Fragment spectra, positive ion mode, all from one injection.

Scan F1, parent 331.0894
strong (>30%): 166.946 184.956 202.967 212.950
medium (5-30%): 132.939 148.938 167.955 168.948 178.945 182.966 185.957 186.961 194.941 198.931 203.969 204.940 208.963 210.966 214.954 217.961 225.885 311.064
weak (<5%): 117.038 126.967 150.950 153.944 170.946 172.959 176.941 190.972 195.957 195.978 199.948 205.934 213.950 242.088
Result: Likely iron adduct ion: FeC13H25NO3S+. Confidence 0.81. It comes off at 3.1 min.

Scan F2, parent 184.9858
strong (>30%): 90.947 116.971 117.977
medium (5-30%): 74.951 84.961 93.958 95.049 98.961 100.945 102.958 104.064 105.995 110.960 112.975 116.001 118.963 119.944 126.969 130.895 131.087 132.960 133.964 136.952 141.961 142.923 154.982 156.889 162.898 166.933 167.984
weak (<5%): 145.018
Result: Likely inorganic or metal-containing ion. This scan alone may not settle the call. Confidence 0.78. It comes off at 3.1 min.

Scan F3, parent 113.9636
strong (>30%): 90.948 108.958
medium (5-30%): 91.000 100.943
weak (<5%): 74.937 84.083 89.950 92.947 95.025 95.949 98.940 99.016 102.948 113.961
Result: Likely inorganic or metal-containing ion. Confidence 0.80. It comes off at 3.4 min.

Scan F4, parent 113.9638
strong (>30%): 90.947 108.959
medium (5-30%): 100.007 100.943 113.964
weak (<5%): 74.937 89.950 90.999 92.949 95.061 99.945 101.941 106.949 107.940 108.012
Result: Likely inorganic or metal-containing ion. Confidence 0.80. It comes off at 3.4 min.

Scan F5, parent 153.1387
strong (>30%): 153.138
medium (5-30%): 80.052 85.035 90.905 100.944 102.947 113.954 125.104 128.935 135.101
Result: Ion formula probably C9H17N2+. This scan alone may not settle the call. It comes off at 3.4 min.

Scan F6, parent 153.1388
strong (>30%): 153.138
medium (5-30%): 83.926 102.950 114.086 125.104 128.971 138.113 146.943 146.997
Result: The ion is C9H17N2+. This scan alone may not settle the call. It comes off at 3.5 min.

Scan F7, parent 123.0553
strong (>30%): 80.049 [C5H6N+ loss of HNCO] 123.055 [precursor]
medium (5-30%): 78.034 [C5H4N+ loss of CH3NO] 90.947 96.046 [C5H6NO+ loss of HCN] 99.947 117.958
weak (<5%): 80.092 80.992 81.056 98.939 99.006 106.030 [C6H4NO+ loss of NH3] 108.962 111.963 113.962
Result: Likely Nicotinamide, NC(=O)c1cccnc1 or a close isomer (C6H6N2O, [M+H]+). Confidence 0.77. It comes off at 3.5 min.
Possible structures for C6H6N2O [M+H]+ (probability): Nicotinamide, NC(=O)c1cccnc1: 48%; something else: 52%

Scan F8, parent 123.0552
strong (>30%): 80.049 [C5H6N+ loss of HNCO] 123.055 [precursor]
medium (5-30%): 78.035 [C5H4N+ loss of CH3NO] 90.945 96.042 98.946 99.948 100.936 116.971 117.960
weak (<5%): 80.929 81.938 83.059 88.908 92.952 97.006 105.038 108.936 109.944 113.960 120.944
Result: Likely Nicotinamide, NC(=O)c1cccnc1 (C6H6N2O, [M+H]+). This scan alone may not settle the call. Confidence 0.86. It comes off at 3.6 min.
Possible structures for C6H6N2O [M+H]+ (probability): Nicotinamide, NC(=O)c1cccnc1: 86%; something else: 14%

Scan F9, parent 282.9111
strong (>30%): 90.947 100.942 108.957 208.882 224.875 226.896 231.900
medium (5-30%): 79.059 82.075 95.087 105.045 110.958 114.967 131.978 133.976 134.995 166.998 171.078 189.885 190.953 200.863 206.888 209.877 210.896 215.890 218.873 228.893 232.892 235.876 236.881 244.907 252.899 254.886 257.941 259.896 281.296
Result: Precursor loses CH2O to 252.899. It comes off at 3.6 min.

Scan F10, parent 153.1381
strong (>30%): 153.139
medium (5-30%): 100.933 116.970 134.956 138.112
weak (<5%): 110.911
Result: The ion is C9H17N2+. This scan alone may not settle the call. It comes off at 3.6 min.

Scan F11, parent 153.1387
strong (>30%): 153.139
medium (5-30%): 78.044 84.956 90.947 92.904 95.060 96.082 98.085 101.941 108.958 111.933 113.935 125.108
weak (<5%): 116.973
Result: The ion is C9H17N2+. It comes off at 3.6 min.

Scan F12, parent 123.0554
strong (>30%): 80.050 [C5H6N+ loss of HNCO] 123.055 [precursor]
medium (5-30%): 78.032 90.948 96.045 [C5H6NO+ loss of HCN] 98.941 99.949 117.957
weak (<5%): 79.038 80.930 81.058 82.059 82.934 84.926 106.028 106.048 108.957 109.940 112.966 116.948 119.957 120.963
Result: Likely Nicotinamide, NC(=O)c1cccnc1 (C6H6N2O, [M+H]+). This scan alone may not settle the call. Confidence 0.80. It comes off at 3.6 min.
Possible structures for C6H6N2O [M+H]+ (probability): Nicotinamide, NC(=O)c1cccnc1: 80%; something else: 20%

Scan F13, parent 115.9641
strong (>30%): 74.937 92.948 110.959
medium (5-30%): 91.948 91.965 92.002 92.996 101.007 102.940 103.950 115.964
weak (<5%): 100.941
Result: Likely inorganic or metal-containing ion. Confidence 0.80. It comes off at 3.6 min.

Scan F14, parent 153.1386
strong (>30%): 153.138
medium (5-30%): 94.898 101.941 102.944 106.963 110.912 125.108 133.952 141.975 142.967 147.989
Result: The ion is C9H17N2+. This scan alone may not settle the call. It comes off at 3.6 min.

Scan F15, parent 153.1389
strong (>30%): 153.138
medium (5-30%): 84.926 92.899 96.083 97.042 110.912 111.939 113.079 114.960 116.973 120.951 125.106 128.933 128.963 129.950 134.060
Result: Ion formula probably C9H17N2+. It comes off at 3.6 min.

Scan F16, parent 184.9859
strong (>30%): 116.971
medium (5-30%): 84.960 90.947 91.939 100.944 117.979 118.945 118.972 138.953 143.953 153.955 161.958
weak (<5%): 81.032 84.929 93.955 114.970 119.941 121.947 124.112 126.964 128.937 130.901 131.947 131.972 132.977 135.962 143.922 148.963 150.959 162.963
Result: Likely inorganic or metal-containing ion. This scan alone may not settle the call. Confidence 0.78. It comes off at 3.7 min.

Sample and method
The study covers: Mus musculus, Trypanosoma cruzi
Acquired on: maXis
Data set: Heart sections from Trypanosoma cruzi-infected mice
